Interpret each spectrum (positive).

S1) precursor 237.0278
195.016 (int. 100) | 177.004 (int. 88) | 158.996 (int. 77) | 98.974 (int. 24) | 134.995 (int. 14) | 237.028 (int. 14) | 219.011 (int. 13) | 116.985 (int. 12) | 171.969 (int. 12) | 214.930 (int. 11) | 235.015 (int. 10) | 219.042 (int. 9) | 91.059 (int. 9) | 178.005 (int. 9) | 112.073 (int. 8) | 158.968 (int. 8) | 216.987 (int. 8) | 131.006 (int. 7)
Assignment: Likely metal adduct ion. This scan alone may not settle the call. Retention time: 2.7 min.

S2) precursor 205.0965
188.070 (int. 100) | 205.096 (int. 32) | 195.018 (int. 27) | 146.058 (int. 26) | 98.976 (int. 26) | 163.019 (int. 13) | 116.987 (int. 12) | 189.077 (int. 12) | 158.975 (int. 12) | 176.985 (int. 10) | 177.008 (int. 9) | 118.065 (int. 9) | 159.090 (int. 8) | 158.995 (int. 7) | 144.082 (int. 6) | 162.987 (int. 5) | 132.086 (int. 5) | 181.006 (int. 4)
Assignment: Likely Tryptophan, NC(Cc1c[nH]c2ccccc12)C(=O)O (C11H12N2O2, [M+H]+). Retention time: 2.7 min.

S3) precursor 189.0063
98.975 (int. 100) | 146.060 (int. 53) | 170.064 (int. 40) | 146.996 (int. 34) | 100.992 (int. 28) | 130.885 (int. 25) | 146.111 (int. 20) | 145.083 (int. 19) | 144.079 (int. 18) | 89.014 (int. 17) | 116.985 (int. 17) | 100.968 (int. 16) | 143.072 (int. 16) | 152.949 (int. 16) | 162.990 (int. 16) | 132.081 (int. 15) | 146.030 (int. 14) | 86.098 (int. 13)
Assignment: Best ion formula, uncertain: C6H6ClN2O3+. This scan alone may not settle the call. Retention time: 2.7 min.

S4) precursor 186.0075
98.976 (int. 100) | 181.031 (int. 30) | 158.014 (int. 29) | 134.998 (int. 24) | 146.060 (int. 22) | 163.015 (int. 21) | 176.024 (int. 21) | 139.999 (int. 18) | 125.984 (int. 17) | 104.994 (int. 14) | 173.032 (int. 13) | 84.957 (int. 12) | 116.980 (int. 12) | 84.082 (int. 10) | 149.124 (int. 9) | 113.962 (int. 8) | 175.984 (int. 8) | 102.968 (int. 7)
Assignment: Likely calcium adduct ion: CaC6H7N2ONa+. Retention time: 2.7 min.

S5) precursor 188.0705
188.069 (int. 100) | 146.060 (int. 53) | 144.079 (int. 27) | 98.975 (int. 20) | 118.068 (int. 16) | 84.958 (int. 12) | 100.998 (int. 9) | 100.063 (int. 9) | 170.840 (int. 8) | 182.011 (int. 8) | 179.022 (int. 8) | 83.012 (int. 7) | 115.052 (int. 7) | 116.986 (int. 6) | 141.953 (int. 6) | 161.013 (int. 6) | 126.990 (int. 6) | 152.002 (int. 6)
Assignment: Ion formula C11H10NO2+; adduct and structure open. Retention time: 2.8 min.

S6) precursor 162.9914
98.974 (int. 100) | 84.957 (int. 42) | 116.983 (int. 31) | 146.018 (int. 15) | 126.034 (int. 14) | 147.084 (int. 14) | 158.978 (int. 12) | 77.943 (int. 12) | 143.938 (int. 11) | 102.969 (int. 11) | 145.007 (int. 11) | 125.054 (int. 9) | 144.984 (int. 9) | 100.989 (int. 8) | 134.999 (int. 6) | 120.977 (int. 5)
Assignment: Likely inorganic or metal-containing ion. Retention time: 2.9 min.

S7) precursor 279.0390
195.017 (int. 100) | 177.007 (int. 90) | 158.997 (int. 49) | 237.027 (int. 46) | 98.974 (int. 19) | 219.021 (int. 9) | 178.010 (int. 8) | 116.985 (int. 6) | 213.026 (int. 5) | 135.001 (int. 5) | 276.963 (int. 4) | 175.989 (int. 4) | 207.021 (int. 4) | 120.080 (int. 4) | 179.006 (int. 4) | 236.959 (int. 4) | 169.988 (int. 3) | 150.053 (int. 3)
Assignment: Neutral losses: C2H2O to 237.027, C6H12O6 to 98.974. Retention time: 3.0 min.

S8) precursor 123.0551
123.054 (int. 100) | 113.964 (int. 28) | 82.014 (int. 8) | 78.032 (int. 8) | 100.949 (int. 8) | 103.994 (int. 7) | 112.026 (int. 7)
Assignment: Best ion formula, uncertain: C6H7N2O+. Retention time: 3.1 min.

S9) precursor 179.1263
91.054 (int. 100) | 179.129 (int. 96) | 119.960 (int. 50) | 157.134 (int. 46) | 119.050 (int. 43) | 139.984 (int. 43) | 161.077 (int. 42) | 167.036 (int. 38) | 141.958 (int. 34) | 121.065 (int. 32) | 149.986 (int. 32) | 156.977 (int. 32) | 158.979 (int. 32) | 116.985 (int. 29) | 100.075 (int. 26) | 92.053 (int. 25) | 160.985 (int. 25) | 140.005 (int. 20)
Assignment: Unassigned. Retention time: 3.2 min.

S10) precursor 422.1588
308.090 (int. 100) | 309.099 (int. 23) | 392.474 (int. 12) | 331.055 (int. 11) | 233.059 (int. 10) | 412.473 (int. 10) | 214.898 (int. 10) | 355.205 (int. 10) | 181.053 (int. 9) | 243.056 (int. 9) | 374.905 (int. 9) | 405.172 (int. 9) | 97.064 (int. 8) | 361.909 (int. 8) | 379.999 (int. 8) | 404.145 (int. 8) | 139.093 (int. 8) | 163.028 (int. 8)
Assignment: Candidate ion formulas, none certain: C16H28N3O8S+ (score 0.16, explains 55%). Retention time: 3.2 min.

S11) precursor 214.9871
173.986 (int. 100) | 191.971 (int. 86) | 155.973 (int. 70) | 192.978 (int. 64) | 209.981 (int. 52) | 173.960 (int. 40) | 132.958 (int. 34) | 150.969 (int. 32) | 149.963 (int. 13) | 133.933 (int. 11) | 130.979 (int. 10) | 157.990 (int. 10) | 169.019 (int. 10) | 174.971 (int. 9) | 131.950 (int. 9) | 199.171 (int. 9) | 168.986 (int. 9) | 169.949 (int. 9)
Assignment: Likely inorganic or metal-containing ion. This scan alone may not settle the call. Retention time: 3.2 min.

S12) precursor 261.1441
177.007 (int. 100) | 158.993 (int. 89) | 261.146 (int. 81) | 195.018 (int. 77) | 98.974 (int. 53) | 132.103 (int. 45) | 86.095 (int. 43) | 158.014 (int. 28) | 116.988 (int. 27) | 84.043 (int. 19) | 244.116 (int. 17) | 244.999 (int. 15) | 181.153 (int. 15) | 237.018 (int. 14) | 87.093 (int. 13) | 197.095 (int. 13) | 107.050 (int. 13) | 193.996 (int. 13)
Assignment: Ion formula C11H21N2O5+; adduct and structure open. This scan alone may not settle the call. Much of the strong signal is not assigned to this ion. Retention time: 3.3 min.

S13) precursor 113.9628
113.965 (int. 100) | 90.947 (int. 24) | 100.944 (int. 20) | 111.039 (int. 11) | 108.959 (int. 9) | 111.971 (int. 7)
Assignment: Likely iron adduct ion: FeC2H4NO+. This scan alone may not settle the call. Retention time: 3.3 min.

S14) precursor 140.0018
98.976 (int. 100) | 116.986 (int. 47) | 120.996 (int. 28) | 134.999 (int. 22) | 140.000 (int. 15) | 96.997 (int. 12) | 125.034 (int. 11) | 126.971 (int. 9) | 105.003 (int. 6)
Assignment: Likely inorganic or metal-containing ion. Retention time: 3.4 min.

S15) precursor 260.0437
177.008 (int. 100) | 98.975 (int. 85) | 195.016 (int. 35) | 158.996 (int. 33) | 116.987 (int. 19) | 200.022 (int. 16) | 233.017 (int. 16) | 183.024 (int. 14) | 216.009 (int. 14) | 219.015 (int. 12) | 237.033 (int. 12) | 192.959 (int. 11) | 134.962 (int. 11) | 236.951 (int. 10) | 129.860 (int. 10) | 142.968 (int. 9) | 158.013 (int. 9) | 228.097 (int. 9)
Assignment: Candidate ion formulas, none certain: C6H16NO6P2+ (score 0.17, explains 57%). Neutral losses: C2H4O2 to 200.022. Retention time: 3.5 min.

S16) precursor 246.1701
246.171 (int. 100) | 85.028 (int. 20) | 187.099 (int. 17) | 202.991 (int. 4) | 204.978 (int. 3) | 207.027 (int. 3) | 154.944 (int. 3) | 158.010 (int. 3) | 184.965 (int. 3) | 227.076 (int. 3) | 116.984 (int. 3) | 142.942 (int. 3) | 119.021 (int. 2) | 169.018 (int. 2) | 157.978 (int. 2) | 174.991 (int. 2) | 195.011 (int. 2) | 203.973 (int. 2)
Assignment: Best ion formula, uncertain: C12H24NO4+. Retention time: 3.5 min.

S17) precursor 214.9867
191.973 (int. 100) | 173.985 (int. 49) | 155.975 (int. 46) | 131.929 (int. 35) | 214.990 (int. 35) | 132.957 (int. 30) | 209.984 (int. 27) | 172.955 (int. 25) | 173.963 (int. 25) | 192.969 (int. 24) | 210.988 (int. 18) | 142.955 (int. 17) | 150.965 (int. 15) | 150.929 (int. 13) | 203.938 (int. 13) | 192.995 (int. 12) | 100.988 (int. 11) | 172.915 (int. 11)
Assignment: Likely inorganic or metal-containing ion. This scan alone may not settle the call. Retention time: 3.8 min.

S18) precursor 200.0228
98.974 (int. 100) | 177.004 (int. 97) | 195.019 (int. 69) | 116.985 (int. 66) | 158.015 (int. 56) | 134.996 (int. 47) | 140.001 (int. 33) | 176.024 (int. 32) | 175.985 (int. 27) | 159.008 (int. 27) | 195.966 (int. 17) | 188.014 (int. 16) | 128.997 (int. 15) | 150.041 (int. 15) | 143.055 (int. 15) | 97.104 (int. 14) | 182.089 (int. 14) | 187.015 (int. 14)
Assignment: Likely calcium adduct ion: CaC6H10NO4+. Retention time: 3.9 min.

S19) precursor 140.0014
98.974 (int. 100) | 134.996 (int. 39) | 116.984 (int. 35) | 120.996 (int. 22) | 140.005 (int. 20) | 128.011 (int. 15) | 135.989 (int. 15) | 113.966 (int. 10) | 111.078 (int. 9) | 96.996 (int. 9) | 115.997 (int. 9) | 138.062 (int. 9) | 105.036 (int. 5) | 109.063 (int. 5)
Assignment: Likely inorganic or metal-containing ion. Retention time: 4.0 min.

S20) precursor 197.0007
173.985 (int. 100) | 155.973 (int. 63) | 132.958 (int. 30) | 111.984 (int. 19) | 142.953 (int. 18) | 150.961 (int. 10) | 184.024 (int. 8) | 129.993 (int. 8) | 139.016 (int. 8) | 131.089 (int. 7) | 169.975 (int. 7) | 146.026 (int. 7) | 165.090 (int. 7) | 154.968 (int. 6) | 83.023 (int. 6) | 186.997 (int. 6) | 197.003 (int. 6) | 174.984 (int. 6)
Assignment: Likely inorganic or metal-containing ion. Retention time: 4.0 min.

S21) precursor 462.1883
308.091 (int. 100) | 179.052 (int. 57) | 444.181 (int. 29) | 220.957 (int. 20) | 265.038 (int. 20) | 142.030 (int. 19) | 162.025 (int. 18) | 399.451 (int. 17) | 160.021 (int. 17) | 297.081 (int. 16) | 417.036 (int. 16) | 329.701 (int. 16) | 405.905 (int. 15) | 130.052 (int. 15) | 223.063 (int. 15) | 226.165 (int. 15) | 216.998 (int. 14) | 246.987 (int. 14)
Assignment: Best ion formula, uncertain: C19H32N3O8S+. This scan alone may not settle the call. Retention time: 4.1 min.
Assigned peaks: 160.021 C9H6NS+; 179.052 C10H11OS+; 216.998 C7H5O8+; 223.063 C8H15O5S+; 265.038 C9H13O7S+ (C10H19N3O lost); 308.091 C10H18N3O6S+ (C9H14O2 lost); 444.181 C19H30N3O7S+ (H2O lost)

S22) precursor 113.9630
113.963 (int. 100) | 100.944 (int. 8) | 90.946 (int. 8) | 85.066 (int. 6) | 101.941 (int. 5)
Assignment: Likely inorganic or metal-containing ion. This scan alone may not settle the call. Retention time: 4.2 min.

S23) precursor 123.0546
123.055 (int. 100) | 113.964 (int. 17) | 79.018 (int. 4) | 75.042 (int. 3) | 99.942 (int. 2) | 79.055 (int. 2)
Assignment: Best ion formula, uncertain: C6H7N2O+. Retention time: 4.3 min.

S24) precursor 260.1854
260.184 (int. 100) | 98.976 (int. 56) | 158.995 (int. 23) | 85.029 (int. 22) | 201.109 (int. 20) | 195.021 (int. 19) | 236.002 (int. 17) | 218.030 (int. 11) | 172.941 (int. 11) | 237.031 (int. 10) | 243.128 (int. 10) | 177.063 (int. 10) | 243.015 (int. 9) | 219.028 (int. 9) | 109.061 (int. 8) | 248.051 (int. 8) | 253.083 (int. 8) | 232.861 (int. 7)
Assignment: Ion formula C13H26NO4+; adduct and structure open. This scan alone may not settle the call. Much of the strong signal is not assigned to this ion. Retention time: 4.3 min.

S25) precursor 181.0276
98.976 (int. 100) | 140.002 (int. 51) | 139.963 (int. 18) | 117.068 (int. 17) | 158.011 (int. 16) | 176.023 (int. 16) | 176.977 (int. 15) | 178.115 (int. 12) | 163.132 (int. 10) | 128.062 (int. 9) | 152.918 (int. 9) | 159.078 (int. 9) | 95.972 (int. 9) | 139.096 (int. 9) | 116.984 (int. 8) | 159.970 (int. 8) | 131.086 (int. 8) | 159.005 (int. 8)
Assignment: Unknown. Retention time: 4.3 min.

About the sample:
Acquired on: maXis
This injection: run type: pooled QC
Project: CalTech murine model autism study
